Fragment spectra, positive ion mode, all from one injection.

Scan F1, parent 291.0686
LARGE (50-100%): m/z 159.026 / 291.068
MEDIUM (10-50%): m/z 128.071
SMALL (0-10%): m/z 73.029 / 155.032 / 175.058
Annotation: Mass differences fit C5H8O4 to 159.026. Low-mass fragments fit 128.071 C6H10NO2+. It comes off at 19 s.

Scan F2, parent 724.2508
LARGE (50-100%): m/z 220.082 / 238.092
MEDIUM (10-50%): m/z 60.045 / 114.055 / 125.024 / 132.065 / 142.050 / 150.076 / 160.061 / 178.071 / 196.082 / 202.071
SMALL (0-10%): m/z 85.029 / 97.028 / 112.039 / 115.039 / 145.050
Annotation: Tentative composition C26H46NO22+. (p = 0.84). It comes off at 20 s.
Assigned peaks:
- m/z 60.045 C2H6NO+
- m/z 85.029 C4H5O2+
- m/z 97.028 C5H5O2+
- m/z 112.039 C5H6NO2+
- m/z 114.055 C5H8NO2+
- m/z 115.039 C5H7O3+
- m/z 125.024 C6H5O3+
- m/z 132.065 C5H10NO3+
- m/z 142.050 C6H8NO3+
- m/z 145.050 C6H9O4+
- m/z 150.076 C5H12NO4+
- m/z 160.061 C6H10NO4+
- m/z 178.071 C6H12NO5+
- m/z 196.082 C6H14NO6+
- m/z 202.071 C8H12NO5+
- m/z 220.082 C8H14NO6+
- m/z 238.092 C8H16NO7+

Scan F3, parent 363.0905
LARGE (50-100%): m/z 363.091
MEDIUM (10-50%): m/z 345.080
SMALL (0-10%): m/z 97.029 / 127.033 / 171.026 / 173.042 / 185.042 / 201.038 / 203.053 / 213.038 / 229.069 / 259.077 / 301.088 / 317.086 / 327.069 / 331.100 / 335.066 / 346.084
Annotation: Mass differences fit H2O to 345.080, C6H10O5 to 201.038. Low-mass fragments fit 97.029 C5H5O2+. Formula candidates: C19H15N4O2S+ (76% of fragment height); C13H16N4NaO7+ (85% of fragment height). It comes off at 19 s.

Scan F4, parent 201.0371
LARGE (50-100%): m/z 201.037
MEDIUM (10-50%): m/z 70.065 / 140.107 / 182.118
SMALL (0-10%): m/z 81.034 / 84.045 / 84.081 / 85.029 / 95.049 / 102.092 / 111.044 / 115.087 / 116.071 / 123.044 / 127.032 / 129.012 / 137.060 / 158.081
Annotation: Low-mass fragments fit 85.029 C4H5O2+. It comes off at 20 s.

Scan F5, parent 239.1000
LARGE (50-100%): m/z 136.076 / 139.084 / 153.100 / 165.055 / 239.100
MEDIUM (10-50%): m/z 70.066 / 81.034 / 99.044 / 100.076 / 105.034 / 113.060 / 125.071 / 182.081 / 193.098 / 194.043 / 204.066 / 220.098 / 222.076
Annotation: Tentative composition C9H16N2NaO4+. Class: Carboxylic acids and derivatives. (p = 0.69). It comes off at 26 s.
Assigned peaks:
- m/z 70.066 C4H8N+
- m/z 81.034 C5H5O+
- m/z 99.044 C5H7O2+
- m/z 100.076 C5H10NO+
- m/z 105.034 C7H5O+
- m/z 113.060 C6H9O2+
- m/z 125.071 C6H9N2O+
- m/z 136.076 C8H10NO+
- m/z 139.084 C5H12N2NaO+
- m/z 153.100 C6H14N2NaO+
- m/z 165.055 C9H9O3+
- m/z 182.081 C9H12NO3+
- m/z 194.043 C7H9NNaO4+
- m/z 239.100 C9H16N2NaO4+ precursor
Chance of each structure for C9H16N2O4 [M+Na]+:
- 2,5-Bis(acetylamino)pentanoic acid, CC(=O)NCCCC(NC(C)=O)C(=O)O, p=0.25
- not listed, p=0.75

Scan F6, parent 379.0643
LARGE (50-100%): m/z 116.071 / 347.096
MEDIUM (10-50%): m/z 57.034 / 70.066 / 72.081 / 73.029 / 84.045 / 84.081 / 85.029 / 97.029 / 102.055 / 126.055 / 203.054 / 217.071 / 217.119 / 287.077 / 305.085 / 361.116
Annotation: Low-mass fragments fit 126.055 C6H8NO2+, 116.071 C5H10NO2+, 102.055 C4H8NO2+, 97.029 C5H5O2+, 85.029 C4H5O2+, 84.081 C5H10N+, 84.045 C4H6NO+, 73.029 C3H5O2+, 72.081 C4H10N+, 70.066 C4H8N+, 57.034 C3H5O+. It comes off at 20 s.

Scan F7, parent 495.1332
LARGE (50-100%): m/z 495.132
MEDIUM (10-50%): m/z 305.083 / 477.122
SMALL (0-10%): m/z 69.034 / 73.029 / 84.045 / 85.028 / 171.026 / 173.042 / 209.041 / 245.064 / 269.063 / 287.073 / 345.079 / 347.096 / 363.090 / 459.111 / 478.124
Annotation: Mass differences fit H2O to 477.122, C5H8O4 to 363.090. Low-mass fragments fit 85.028 C4H5O2+, 84.045 C4H6NO+, 73.029 C3H5O2+, 69.034 C4H5O+. Formula candidates: C17H28NaO15+ (87% of fragment height). It comes off at 20 s.

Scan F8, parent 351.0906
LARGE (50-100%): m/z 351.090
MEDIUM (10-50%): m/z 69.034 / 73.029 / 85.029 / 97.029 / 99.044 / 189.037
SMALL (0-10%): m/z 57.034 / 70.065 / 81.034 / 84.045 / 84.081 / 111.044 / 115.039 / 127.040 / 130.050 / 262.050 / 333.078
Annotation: Mass differences fit C6H10O5 to 189.037. Low-mass fragments fit 130.050 C5H8NO3+, 127.040 C6H7O3+, 115.039 C5H7O3+, 111.044 C6H7O2+, 99.044 C5H7O2+, 97.029 C5H5O2+, 85.029 C4H5O2+, 84.081 C5H10N+, 84.045 C4H6NO+, 81.034 C5H5O+, 73.029 C3H5O2+, 70.065 C4H8N+, 69.034 C4H5O+, 57.034 C3H5O+. It comes off at 20 s.

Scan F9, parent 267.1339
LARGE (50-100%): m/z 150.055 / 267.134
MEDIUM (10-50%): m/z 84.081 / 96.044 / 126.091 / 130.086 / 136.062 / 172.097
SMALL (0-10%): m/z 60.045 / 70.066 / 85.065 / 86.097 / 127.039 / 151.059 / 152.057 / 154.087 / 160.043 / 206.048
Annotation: Tentative composition C13H19N2O4+. This ion alone may not settle the call. (p = 0.70). It comes off at 23 s.
Assigned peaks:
- m/z 60.045 C2H6NO+
- m/z 70.066 C4H8N+
- m/z 84.081 C5H10N+
- m/z 85.065 C5H9O+
- m/z 86.097 C5H12N+
- m/z 96.044 C5H6NO+
- m/z 126.091 C7H12NO+
- m/z 127.039 C6H7O3+
- m/z 130.086 C6H12NO2+
- m/z 150.055 C8H8NO2+
- m/z 154.087 C8H12NO2+
- m/z 172.097 C8H14NO3+
- m/z 267.134 C13H19N2O4+ precursor

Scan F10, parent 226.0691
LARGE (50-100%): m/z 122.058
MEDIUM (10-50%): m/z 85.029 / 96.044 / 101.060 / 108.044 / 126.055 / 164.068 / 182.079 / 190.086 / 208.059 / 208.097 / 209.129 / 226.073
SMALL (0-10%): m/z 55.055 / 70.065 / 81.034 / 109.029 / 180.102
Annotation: Mass differences fit H2O to 208.059, CO2 to 182.079. Low-mass fragments fit 126.055 C6H8NO2+, 108.044 C6H6NO+, 101.060 C5H9O2+, 96.044 C5H6NO+, 85.029 C4H5O2+, 81.034 C5H5O+, 70.065 C4H8N+, 55.055 C4H7+. Formula candidates: C8H13NNaO5+ (77% of fragment height). It comes off at 23 s.

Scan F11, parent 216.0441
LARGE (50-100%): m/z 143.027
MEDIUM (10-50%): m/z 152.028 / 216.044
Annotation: Tentative composition C7H10N3O3S+. (p = 0.79). It comes off at 22 s.
Assigned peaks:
- m/z 143.027 C5H7N2OS+
- m/z 152.028 C6H6N3S+
- m/z 216.044 C7H10N3O3S+ precursor

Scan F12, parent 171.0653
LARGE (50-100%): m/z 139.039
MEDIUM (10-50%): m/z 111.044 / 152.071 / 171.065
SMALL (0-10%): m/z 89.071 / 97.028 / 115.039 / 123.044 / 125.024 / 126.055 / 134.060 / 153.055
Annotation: C8H11O4+; most likely C8H10O4 as [M+H]+. No structure assigned. (p = 0.85). It comes off at 22 s.
Assigned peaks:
- m/z 97.028 C5H5O2+
- m/z 111.044 C6H7O2+
- m/z 115.039 C5H7O3+
- m/z 123.044 C7H7O2+
- m/z 125.024 C6H5O3+
- m/z 139.039 C7H7O3+
- m/z 153.055 C8H9O3+
- m/z 171.065 C8H11O4+ precursor

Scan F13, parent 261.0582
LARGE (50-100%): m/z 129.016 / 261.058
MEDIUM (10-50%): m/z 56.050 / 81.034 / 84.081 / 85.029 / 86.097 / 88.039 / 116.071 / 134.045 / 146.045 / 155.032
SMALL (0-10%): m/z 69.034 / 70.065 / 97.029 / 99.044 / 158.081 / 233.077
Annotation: Mass differences fit C5H8O4 to 129.016. Low-mass fragments fit 99.044 C5H7O2+, 97.029 C5H5O2+, 88.039 C3H6NO2+, 85.029 C4H5O2+, 81.034 C5H5O+, 70.065 C4H8N+, 69.034 C4H5O+, 56.050 C3H6N+. It comes off at 19 s.

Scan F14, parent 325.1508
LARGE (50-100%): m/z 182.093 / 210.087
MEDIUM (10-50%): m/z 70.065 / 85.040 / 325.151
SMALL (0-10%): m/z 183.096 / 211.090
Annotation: Tentative composition C14H21N4O5+. (p = 0.51). It comes off at 24 s.
Assigned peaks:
- m/z 70.065 C4H8N+
- m/z 85.040 C3H5N2O+
- m/z 182.093 C8H12N3O2+
- m/z 210.087 C9H12N3O3+
- m/z 325.151 C14H21N4O5+ precursor

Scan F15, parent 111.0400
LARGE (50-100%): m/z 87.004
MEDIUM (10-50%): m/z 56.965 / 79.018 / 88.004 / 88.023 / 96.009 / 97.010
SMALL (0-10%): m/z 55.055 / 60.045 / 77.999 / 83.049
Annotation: No confident match or formula. It comes off at 25 s.

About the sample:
Organism: Homo sapiens
Instrument: Q Exactive
Preparation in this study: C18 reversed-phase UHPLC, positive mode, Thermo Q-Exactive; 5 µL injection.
Run details: method: C18 reversed-phase, positive mode, Q Exactive; time: 16:00
Title: SEED - - part 1 Jan 2018
Keywords: SEED, Human
